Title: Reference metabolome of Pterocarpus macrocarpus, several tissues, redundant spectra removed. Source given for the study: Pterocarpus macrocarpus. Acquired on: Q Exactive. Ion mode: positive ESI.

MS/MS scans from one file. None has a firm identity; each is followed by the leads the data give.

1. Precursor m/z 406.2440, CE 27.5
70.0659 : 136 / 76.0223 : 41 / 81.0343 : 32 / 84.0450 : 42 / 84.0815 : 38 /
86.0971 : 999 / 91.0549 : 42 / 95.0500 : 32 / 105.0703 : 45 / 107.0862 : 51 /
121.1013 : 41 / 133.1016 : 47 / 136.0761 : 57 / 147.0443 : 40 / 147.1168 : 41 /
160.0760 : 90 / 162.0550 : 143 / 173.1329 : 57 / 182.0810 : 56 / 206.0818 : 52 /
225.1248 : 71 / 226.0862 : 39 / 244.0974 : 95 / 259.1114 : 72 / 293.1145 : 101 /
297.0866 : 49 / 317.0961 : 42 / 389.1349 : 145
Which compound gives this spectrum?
Fragments with one fitting formula: 173.1329 C13H17+, 136.0761 C8H10NO+, 107.0862 C8H11+, 86.0971 C5H12N+. Candidate ion formulas, none certain: C19H36NO8+, score 0.45. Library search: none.

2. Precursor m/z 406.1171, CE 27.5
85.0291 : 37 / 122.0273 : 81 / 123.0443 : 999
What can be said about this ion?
Fragments with one fitting formula: 123.0443 C7H7O2+. Candidate ion formulas, none certain: C16H24NO9S+, score 0.34. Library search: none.

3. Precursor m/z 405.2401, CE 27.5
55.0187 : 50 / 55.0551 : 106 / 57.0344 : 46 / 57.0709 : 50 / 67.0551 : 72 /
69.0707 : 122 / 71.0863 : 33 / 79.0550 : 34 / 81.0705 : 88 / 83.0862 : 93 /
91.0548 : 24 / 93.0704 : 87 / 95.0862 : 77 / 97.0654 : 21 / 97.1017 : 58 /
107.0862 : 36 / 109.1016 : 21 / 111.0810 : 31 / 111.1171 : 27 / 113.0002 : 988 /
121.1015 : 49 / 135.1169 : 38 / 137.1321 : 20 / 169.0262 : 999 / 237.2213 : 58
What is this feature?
Fragments with one fitting formula: 97.1017 C7H13+, 95.0862 C7H11+, 93.0704 C7H9+, 83.0862 C6H11+, 81.0705 C6H9+. Candidate ion formulas, none certain: C20H38O6P+, score 0.49. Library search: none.
